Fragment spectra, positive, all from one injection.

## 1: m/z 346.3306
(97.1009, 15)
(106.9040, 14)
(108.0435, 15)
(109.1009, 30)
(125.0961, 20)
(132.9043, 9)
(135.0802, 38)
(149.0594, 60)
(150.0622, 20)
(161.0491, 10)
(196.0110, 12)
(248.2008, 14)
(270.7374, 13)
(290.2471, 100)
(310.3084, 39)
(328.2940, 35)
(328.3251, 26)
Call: Ion formula probably C20H44NO3+. A better scan would help confirm this. Retention time: 1742 s.

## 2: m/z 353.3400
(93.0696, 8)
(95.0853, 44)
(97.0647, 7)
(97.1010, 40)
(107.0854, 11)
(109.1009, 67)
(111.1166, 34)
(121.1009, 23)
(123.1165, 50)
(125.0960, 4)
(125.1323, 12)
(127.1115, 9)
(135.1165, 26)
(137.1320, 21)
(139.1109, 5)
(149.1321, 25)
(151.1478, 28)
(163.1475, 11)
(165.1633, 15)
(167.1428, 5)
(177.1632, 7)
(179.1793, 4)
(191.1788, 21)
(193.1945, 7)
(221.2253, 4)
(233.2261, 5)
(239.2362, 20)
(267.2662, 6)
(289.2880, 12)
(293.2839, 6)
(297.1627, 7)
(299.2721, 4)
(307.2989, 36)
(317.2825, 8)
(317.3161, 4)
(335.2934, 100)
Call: Ion C23H45O2+, likely [M+H]+ of C23H44O2; structure open. Confidence 0.89. Retention time: 1727 s.
Annotated peaks: 307.2989 = C21H39O+ (loss of C2H6O); 293.2839 = C20H37O+ (loss of C3H8O); 289.2880 = C21H37+ (loss of C2H8O2); 267.2662 = C18H35O+ (loss of C5H10O); 239.2362 = C16H31O+; 221.2253 = C16H29+; 193.1945 = C14H25+; 191.1788 = C14H23+; 179.1793 = C13H23+; 177.1632 = C13H21+; 167.1428 = C11H19O+; 165.1633 = C12H21+; 163.1475 = C12H19+; 151.1478 = C11H19+; 149.1321 = C11H17+; 139.1109 = C9H15O+; 137.1320 = C10H17+; 135.1165 = C10H15+; 127.1115 = C8H15O+; 125.1323 = C9H17+; 125.0960 = C8H13O+; 123.1165 = C9H15+; 121.1009 = C9H13+; 111.1166 = C8H15+; 109.1009 = C8H13+; 107.0854 = C8H11+; 97.1010 = C7H13+; 97.0647 = C6H9O+; 95.0853 = C7H11+; 93.0696 = C7H9+

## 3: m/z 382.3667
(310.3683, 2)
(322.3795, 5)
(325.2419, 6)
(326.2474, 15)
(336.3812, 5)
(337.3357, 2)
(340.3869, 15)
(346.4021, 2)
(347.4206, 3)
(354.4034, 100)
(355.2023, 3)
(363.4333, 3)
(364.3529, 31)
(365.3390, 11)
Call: Ion formula probably C24H48NO2+. Much of the strong signal is not assigned to this ion. Retention time: 1733 s.

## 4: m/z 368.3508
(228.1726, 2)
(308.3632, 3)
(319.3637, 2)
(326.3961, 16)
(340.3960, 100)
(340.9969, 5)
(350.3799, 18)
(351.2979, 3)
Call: Ion formula probably C23H46NO2+. A better scan would help confirm this. Much of the strong signal is not assigned to this ion. Retention time: 1723 s.

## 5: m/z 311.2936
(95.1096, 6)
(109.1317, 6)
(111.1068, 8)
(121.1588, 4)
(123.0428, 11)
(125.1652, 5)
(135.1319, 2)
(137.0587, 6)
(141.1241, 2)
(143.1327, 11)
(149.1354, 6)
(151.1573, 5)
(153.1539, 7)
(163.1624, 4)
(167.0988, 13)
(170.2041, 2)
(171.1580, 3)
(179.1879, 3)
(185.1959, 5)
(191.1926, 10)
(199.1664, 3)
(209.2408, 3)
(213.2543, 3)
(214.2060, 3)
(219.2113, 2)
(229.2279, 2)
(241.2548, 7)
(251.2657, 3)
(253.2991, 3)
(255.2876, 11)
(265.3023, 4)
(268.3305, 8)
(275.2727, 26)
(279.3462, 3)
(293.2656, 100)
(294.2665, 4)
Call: Ion formula probably C20H39O2+. Much of the strong signal is not assigned to this ion. Retention time: 1718 s.

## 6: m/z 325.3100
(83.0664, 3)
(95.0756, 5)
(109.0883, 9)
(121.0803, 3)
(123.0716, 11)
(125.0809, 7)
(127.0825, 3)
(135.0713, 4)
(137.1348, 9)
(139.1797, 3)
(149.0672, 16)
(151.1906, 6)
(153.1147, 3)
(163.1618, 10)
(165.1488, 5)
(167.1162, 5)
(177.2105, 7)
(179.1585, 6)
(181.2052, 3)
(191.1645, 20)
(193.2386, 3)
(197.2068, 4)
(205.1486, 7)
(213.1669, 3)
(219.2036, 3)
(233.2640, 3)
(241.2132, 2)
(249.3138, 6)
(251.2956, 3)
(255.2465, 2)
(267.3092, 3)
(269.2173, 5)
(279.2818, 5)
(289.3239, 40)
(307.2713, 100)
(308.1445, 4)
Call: Composition C21H41O2+; not identified further. A better scan would help confirm this. Much of the strong signal is not assigned to this ion. Retention time: 1732 s.

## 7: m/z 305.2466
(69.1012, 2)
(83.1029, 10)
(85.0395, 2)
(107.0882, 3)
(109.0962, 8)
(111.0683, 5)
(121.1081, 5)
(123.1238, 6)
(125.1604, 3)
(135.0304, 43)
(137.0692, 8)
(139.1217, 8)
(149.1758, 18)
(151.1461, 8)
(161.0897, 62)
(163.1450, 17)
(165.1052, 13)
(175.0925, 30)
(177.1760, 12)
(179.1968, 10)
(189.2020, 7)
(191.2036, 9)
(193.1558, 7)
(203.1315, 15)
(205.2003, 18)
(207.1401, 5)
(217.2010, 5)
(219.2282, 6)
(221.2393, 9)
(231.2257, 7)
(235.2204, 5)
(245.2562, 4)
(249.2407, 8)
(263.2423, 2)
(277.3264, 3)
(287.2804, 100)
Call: Composition C20H33O2+; not identified further. A better scan would help confirm this. Much of the strong signal is not assigned to this ion. Retention time: 1738 s.

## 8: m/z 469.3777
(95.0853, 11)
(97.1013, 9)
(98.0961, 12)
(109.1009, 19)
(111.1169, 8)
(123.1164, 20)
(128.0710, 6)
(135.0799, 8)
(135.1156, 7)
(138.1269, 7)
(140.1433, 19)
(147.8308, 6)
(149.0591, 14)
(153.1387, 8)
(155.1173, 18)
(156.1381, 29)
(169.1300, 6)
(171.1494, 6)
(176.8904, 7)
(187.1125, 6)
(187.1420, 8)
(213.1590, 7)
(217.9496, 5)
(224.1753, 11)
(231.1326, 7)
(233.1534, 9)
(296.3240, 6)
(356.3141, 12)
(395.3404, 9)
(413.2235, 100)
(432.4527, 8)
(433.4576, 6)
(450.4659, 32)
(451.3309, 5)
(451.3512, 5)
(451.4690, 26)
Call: Low-mass fragments fit 171.1494 C9H19N2O+, 153.1387 C9H17N2+, 140.1433 C9H18N+, 138.1269 C9H16N+, 128.0710 C6H10NO2+, 123.1164 C9H15+, 111.1169 C8H15+, 109.1009 C8H13+, 98.0961 C6H12N+, 97.1013 C7H13+, 95.0853 C7H11+. Retention time: 1738 s.

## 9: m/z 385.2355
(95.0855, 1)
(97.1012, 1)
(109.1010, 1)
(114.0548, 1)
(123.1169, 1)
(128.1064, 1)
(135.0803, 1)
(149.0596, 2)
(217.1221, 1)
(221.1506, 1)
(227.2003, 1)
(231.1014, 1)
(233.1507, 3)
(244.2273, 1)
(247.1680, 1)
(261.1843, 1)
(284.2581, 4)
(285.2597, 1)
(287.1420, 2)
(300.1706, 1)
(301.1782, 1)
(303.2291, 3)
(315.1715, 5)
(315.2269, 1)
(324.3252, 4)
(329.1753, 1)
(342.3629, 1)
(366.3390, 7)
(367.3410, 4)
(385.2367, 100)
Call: Ion formula probably C22H34NaO4+. Another ion of the same compound would help confirm this. Retention time: 1712 s.

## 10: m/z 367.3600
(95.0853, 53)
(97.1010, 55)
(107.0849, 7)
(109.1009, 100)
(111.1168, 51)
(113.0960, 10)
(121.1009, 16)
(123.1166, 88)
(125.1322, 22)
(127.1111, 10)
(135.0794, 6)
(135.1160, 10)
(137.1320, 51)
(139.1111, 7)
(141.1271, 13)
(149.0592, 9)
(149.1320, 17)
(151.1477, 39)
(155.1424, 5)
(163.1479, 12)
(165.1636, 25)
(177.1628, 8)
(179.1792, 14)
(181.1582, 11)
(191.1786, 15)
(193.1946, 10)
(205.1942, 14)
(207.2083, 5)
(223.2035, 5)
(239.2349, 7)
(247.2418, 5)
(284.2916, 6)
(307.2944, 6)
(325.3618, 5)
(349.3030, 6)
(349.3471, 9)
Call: Low-mass fragments fit 165.1636 C12H21+, 163.1479 C12H19+, 151.1477 C11H19+, 149.1320 C11H17+, 137.1320 C10H17+, 135.1160 C10H15+, 125.1322 C9H17+, 123.1166 C9H15+, 121.1009 C9H13+, 111.1168 C8H15+, 109.1009 C8H13+, 107.0849 C8H11+, 97.1010 C7H13+, 95.0853 C7H11+. Retention time: 1732 s.

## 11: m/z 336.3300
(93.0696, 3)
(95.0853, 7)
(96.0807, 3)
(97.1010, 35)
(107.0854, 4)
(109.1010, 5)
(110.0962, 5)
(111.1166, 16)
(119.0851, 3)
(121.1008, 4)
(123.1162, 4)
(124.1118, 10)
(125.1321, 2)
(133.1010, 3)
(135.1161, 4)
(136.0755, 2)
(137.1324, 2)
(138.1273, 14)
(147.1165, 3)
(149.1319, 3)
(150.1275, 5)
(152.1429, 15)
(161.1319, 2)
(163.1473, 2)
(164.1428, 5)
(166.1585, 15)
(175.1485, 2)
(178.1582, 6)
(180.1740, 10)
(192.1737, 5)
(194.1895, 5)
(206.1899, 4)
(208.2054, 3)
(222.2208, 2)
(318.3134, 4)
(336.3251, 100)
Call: Low-mass fragments fit 135.1161 C10H15+, 133.1010 C10H13+, 125.1321 C9H17+, 124.1118 C8H14N+, 123.1162 C9H15+, 121.1008 C9H13+, 119.0851 C9H11+, 111.1166 C8H15+, 110.0962 C7H12N+, 109.1010 C8H13+, 107.0854 C8H11+, 97.1010 C7H13+, 96.0807 C6H10N+, 95.0853 C7H11+, 93.0696 C7H9+. Retention time: 1707 s.

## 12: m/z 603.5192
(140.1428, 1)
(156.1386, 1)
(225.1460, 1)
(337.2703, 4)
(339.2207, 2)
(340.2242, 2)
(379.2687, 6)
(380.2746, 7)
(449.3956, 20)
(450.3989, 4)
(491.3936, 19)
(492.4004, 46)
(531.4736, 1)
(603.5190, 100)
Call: Likely inorganic or metal-containing ion. A better scan would help confirm this. Confidence 0.74. Retention time: 1719 s.

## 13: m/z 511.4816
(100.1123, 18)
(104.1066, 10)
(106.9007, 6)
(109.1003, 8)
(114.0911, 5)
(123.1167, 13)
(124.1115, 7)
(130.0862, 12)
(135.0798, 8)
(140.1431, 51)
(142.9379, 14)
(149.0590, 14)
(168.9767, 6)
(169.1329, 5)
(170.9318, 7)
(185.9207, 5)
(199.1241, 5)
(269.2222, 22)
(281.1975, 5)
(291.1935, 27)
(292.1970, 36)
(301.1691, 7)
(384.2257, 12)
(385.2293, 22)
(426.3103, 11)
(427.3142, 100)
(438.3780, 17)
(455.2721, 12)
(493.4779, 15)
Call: Low-mass fragments fit 140.1431 C9H18N+, 124.1115 C8H14N+, 123.1167 C9H15+, 109.1003 C8H13+, 104.1066 C5H14NO+, 100.1123 C6H14N+. Retention time: 1735 s.

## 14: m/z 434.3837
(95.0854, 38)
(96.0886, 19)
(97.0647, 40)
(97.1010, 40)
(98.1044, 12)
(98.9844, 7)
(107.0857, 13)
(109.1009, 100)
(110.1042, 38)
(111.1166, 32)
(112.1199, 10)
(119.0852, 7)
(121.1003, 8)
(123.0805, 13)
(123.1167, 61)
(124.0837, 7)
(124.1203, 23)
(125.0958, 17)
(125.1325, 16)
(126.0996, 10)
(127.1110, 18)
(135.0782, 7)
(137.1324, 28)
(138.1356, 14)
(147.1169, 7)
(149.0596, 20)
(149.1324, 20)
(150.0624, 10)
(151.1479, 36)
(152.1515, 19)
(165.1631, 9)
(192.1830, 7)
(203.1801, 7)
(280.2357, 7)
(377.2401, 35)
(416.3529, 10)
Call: Low-mass fragments fit 165.1631 C12H21+, 151.1479 C11H19+, 149.1324 C11H17+, 147.1169 C11H15+, 137.1324 C10H17+, 125.1325 C9H17+, 123.1167 C9H15+, 123.0805 C8H11O+, 121.1003 C9H13+, 119.0852 C9H11+, 111.1166 C8H15+, 109.1009 C8H13+, 107.0857 C8H11+, 97.1010 C7H13+, 95.0854 C7H11+. Retention time: 1726 s.

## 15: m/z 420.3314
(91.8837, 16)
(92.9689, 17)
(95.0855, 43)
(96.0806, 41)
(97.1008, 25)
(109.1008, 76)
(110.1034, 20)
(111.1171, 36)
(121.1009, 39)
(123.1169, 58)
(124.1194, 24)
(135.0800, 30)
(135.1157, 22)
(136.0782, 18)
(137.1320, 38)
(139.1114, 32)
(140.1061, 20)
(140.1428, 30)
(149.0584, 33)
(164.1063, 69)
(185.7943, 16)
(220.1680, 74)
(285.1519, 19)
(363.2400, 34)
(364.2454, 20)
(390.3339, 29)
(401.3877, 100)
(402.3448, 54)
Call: Low-mass fragments fit 140.1428 C9H18N+, 137.1320 C10H17+, 135.1157 C10H15+, 123.1169 C9H15+, 121.1009 C9H13+, 111.1171 C8H15+, 109.1008 C8H13+, 97.1008 C7H13+, 96.0806 C6H10N+, 95.0855 C7H11+. Retention time: 1728 s.

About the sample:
Organism: Homo sapiens
Instrument: LTQ Orbitrap Velos
Treatment: mock infection
Method: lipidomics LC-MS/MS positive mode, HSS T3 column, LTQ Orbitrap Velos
Material: primary human airway epithelial cells
Time: 0 h
Project: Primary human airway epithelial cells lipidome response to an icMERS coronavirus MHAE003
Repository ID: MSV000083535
